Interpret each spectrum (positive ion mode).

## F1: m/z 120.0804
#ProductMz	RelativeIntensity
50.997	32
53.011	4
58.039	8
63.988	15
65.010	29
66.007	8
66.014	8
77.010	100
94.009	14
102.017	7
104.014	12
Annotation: Tentative composition C8H10N+. A better scan would help confirm this. Much of the strong signal is not assigned to this ion. Retention 1.4 min.

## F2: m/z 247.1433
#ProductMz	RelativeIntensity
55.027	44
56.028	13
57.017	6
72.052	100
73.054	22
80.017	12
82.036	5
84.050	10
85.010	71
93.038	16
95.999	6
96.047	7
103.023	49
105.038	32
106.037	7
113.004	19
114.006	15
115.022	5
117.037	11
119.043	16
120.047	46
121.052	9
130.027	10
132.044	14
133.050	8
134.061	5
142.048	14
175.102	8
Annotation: Tentative composition C14H19N2O2+. A better scan would help confirm this. Much of the strong signal is not assigned to this ion. Retention 1.4 min.

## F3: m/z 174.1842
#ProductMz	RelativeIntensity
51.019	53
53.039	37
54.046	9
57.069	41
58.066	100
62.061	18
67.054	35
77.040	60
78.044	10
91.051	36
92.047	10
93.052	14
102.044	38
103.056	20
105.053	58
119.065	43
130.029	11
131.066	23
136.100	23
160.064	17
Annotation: C10H24NO+; most likely C10H23NO as [M+H]+. No structure assigned. Much of the strong signal is not assigned to this ion. Retention 1.4 min.

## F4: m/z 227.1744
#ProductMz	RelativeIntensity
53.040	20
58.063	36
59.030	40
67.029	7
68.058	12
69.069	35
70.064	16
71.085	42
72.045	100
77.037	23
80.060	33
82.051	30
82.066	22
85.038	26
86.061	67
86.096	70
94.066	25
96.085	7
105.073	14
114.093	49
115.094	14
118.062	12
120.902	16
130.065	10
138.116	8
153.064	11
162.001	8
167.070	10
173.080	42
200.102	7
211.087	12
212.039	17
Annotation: Tentative composition C12H23N2O2+. Retention 1.5 min.
Fragment ions: 67.029 C3H3N2+ (loss of C9H20O2); 69.069 C5H9+ (loss of C7H14N2O2); 70.064 C4H8N+ (loss of C8H15NO2); 71.085 C5H11+ (loss of C7H12N2O2); 72.045 C3H6NO+ (loss of C9H17NO); 77.037 C6H5+ (loss of C6H18N2O2); 82.066 C5H8N+ (loss of C7H15NO2); 85.038 C3H5N2O+ (loss of C9H18O); 86.061 C4H8NO+ (loss of C8H15NO); 86.096 C5H12N+ (loss of C7H11NO2); 94.066 C6H8N+ (loss of C6H15NO2)

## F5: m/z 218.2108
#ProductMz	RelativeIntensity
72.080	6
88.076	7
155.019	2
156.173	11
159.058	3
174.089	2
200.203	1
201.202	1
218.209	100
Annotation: C12H28NO2+; most likely C12H27NO2 as [M+H]+. No structure assigned. Retention 1.4 min.
Fragment ions: 72.080 C4H10N+ (loss of C8H18O2); 88.076 C4H10NO+ (loss of C8H18O); 156.173 C10H22N+ (loss of C2H6O2); 218.209 C12H28NO2+ (precursor)
Structure candidates, most likely first: 4% Dodecanoic acid, CCCCCCCCCCCC(=O)O as [M+NH4]+; 3% CCCCC[N+]([O-])(CCO)CCCCC as [M+H]+ (in silico); 3% 3-(7-methyloctylamino)propane-1,2-diol, CC(C)CCCCCCNCC(O)CO as [M+H]+; 90% something else

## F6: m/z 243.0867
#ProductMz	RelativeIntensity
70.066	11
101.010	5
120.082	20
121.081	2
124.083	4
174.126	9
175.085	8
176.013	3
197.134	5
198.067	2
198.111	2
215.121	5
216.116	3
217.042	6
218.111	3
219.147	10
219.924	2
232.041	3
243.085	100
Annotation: Composition C12H11N4O2+; not identified further. A better scan would help confirm this. Retention 1.3 min.

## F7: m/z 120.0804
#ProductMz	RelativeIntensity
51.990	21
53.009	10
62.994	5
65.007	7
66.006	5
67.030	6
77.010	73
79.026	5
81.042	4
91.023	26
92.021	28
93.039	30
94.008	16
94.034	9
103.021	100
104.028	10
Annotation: Tentative composition C8H10N+. Much of the strong signal is not assigned to this ion. Retention 1.5 min.

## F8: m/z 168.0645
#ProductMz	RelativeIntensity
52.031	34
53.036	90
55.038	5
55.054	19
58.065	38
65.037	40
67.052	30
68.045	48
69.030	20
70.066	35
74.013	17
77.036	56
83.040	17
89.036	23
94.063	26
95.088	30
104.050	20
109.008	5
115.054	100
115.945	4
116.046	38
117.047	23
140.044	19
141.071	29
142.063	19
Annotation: C8H10NO3+; most likely C8H9NO3 as [M+H]+. No structure assigned. Much of the strong signal is not assigned to this ion. Retention 1.6 min.

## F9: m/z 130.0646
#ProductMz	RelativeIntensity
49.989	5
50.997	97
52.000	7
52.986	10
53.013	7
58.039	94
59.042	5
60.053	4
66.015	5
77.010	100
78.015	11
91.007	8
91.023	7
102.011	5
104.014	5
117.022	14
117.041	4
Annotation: Composition C9H8N+; not identified further. A better scan would help confirm this. Much of the strong signal is not assigned to this ion. Retention 1.5 min.

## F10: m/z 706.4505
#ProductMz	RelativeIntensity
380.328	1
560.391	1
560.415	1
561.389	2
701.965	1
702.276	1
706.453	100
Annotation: [M+H]+ of C39H63NO10; a weak lead is beta-Chaconine, CC1CCC2C(C)C3C(CC4C5CC=C6CC(OC7OC(CO)C(O)C(O)C7OC7OC(C)C(O)C(O)C7O)CCC6(C)C5CCC43C)N2C1 or something close to it. Retention 1.4 min.
Fragment ions: 380.328 C27H42N+; 560.391 C33H54NO6+ (loss of C6H10O4); 560.415 C30H58NO8+ (loss of C9H6O2); 561.389 C37H53O4+ (loss of C2H11NO6); 706.453 C39H64NO10+ (precursor)
Structure candidates for C39H63NO10 [M+H]+, most likely first: 69% beta-Chaconine, CC1CCC2C(C)C3C(CC4C5CC=C6CC(OC7OC(CO)C(O)C(O)C7OC7OC(C)C(O)C(O)C7O)CCC6(C)C5CCC43C)N2C1; 31% something else

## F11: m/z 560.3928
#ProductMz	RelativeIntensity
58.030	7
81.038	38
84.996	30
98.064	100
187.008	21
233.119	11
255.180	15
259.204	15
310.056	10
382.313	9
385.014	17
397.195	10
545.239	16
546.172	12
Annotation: Tentative composition C33H54NO6+. A better scan would help confirm this. Retention 1.5 min.

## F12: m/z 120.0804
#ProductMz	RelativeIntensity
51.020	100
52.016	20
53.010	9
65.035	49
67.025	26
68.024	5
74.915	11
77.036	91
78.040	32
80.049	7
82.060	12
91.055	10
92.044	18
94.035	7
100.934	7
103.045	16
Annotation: Composition C8H10N+; not identified further. Much of the strong signal is not assigned to this ion. Retention 1.5 min.

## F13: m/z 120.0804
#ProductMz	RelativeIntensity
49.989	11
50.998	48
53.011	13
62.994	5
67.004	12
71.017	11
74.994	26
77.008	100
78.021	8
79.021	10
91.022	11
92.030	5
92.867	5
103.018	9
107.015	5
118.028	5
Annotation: Tentative composition C8H10N+. A better scan would help confirm this. Much of the strong signal is not assigned to this ion. Retention 1.5 min.

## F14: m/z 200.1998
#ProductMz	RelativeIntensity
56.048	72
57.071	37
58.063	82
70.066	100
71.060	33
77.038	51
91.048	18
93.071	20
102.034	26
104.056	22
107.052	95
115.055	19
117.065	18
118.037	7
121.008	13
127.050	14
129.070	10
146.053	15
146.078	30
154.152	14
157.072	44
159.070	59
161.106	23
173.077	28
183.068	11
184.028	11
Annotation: C12H26NO+; most likely C12H25NO as [M+H]+. No structure assigned. Much of the strong signal is not assigned to this ion. Retention 1.4 min.

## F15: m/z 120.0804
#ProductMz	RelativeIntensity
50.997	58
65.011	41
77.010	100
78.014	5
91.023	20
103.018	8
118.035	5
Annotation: Tentative composition C8H10N+. A better scan would help confirm this. Much of the strong signal is not assigned to this ion. Retention 1.5 min.

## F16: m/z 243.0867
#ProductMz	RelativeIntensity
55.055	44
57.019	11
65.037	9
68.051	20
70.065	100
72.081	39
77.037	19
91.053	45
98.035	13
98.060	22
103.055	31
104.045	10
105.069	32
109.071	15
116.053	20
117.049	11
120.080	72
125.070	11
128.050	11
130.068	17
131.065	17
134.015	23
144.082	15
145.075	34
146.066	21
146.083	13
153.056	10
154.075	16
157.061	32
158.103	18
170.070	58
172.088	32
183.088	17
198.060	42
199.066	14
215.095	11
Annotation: C12H11N4O2+; most likely C12H10N4O2 as [M+H]+. No structure assigned. Retention 1.3 min.

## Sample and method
Source: Antarctic bacteria
Mass spectrometer: Agilent QTOF
Study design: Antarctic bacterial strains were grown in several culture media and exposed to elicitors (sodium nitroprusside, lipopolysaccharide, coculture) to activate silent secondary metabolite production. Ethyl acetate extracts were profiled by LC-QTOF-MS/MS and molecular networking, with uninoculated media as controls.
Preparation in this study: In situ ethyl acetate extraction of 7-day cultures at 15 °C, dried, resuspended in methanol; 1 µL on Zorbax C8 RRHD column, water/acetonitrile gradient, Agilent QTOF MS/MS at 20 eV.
Run details: treatment: sodium nitroprusside (SNP); medium: M1
Study: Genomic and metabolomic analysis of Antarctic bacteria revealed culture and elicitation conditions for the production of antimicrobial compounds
